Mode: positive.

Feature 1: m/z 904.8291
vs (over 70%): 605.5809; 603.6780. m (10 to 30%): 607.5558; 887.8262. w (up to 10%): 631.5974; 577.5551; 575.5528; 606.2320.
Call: Ion formula C57H110NO6+; adduct and structure open. A better scan would help confirm this. Eluted at 1707 s.

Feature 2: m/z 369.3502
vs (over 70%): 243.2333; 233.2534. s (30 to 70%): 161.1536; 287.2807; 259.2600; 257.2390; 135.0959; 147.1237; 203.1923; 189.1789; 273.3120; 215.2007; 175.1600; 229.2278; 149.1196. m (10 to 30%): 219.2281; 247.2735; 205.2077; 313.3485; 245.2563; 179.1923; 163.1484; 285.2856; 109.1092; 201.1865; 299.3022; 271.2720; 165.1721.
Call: Best ion formula, uncertain: C27H45+. A better scan would help confirm this. Some main peaks are unassigned, so the spectrum may be mixed. Eluted at 1708 s.

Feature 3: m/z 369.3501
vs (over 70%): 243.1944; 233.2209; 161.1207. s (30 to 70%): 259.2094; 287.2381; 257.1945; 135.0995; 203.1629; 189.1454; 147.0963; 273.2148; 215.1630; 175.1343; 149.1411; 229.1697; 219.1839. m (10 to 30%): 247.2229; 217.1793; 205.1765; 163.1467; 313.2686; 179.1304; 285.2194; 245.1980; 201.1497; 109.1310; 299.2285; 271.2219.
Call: Best ion formula, uncertain: C27H45+. A better scan would help confirm this. Some main peaks are unassigned, so the spectrum may be mixed. Eluted at 1719 s.

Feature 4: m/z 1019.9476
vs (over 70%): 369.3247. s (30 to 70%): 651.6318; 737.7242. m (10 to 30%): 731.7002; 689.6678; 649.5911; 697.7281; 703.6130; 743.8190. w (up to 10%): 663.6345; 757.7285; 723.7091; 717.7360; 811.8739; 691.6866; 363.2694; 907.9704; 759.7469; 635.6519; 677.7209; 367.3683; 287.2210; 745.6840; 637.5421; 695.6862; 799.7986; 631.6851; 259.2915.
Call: Best ion formula, uncertain: C72H123O2+. A better scan would help confirm this. Some main peaks are unassigned, so the spectrum may be mixed. Eluted at 1726 s.

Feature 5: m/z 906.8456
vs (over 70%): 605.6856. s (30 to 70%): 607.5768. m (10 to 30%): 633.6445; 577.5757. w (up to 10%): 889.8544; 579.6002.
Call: Best ion formula, uncertain: C57H112NO6+. Eluted at 1729 s.

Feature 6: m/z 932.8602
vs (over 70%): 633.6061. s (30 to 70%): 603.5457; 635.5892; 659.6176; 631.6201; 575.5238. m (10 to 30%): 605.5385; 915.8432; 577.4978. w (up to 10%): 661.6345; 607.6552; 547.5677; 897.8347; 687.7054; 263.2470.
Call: Best ion formula, uncertain: C59H114NO6+. Likely class: Glycerolipids. Eluted at 1732 s.
Fragment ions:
575.5238 C34H71O6+
605.5385 C38H71NO4+•
659.6176 C40H83O6+

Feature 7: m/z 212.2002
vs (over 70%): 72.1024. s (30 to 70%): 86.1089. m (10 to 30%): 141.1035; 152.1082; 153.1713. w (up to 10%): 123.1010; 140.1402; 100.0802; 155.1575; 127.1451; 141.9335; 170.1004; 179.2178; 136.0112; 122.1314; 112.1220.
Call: Best ion formula, uncertain: C13H26NO+. Some main peaks are unassigned, so the spectrum may be mixed. Eluted at 1738 s.

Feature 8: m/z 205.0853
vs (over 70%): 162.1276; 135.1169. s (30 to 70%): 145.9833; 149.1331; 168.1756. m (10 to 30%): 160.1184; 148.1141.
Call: Ion formula C12H13O3+; adduct and structure open. A better scan would help confirm this. Eluted at 1738 s.

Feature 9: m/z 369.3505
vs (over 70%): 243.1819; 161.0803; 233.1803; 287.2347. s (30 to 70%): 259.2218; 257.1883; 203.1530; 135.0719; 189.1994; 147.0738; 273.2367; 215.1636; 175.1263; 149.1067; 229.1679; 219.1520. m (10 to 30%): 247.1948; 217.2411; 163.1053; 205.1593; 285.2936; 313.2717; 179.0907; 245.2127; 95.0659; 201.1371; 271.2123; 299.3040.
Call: Best ion formula, uncertain: C27H45+. A better scan would help confirm this. Some main peaks are unassigned, so the spectrum may be mixed. Eluted at 1743 s.

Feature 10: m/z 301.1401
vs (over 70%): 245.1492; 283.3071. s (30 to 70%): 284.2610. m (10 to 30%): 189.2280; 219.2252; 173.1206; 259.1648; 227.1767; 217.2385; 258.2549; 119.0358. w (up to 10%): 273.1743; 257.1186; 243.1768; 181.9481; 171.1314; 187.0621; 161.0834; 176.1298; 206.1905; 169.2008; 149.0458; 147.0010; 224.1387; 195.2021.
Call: Best ion formula, uncertain: C16H22NaO4+. A better scan would help confirm this. Eluted at 1747 s.

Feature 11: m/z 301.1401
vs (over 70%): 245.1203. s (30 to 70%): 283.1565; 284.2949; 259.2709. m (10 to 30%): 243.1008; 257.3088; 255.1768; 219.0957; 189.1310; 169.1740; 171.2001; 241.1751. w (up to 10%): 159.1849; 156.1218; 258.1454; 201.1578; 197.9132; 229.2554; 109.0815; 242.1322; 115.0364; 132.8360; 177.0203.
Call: Best ion formula, uncertain: C16H22NaO4+. A better scan would help confirm this. Eluted at 1757 s.

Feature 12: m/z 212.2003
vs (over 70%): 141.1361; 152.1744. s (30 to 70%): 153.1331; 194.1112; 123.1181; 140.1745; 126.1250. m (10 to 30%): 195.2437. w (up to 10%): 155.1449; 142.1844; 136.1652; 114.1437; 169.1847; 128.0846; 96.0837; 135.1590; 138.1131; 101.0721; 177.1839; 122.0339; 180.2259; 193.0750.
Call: Best ion formula, uncertain: C13H26NO+. Some main peaks are unassigned, so the spectrum may be mixed. Eluted at 1759 s.

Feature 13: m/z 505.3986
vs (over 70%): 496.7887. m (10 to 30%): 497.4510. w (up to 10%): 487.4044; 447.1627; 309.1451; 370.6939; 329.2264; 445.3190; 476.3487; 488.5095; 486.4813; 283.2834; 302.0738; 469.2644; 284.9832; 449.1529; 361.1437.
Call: Best ion formula, uncertain: C30H53N2O4+. A better scan would help confirm this. Some main peaks are unassigned, so the spectrum may be mixed. Eluted at 1761 s.

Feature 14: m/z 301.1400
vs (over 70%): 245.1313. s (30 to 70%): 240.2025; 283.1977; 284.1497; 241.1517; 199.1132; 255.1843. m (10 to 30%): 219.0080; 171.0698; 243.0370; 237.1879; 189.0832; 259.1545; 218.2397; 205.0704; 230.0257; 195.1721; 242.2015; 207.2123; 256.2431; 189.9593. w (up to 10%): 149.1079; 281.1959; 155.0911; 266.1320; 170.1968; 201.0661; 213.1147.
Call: Best ion formula, uncertain: C16H22NaO4+. A better scan would help confirm this. Eluted at 1766 s.

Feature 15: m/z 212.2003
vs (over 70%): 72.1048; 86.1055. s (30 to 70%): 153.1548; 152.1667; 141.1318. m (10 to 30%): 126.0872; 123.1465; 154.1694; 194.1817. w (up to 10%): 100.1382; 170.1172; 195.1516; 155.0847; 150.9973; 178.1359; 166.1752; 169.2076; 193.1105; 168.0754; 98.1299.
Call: Best ion formula, uncertain: C13H26NO+. Some main peaks are unassigned, so the spectrum may be mixed. Eluted at 1768 s.

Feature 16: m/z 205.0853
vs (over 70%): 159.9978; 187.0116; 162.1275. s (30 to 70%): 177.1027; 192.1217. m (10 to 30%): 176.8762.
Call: Best ion formula, uncertain: C12H13O3+. A better scan would help confirm this. Eluted at 1768 s.

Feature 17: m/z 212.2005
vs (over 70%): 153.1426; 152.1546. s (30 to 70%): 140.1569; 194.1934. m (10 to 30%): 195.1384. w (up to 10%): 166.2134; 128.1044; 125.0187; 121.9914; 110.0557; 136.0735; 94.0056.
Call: Best ion formula, uncertain: C13H26NO+. Eluted at 1778 s.

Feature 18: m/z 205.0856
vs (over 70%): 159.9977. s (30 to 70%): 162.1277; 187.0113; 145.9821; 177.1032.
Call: Ion formula C12H13O3+; adduct and structure open. A better scan would help confirm this. Eluted at 1778 s.

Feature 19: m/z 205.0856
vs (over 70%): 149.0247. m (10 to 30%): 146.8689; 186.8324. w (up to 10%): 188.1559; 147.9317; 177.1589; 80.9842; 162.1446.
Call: Ion formula C12H13O3+; adduct and structure open. A better scan would help confirm this. Eluted at 1779 s.

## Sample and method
Instrument: LTQ Velos ETD
Run type: pooled QC
Method: LC-MS/MS lipidomics positive mode
Study: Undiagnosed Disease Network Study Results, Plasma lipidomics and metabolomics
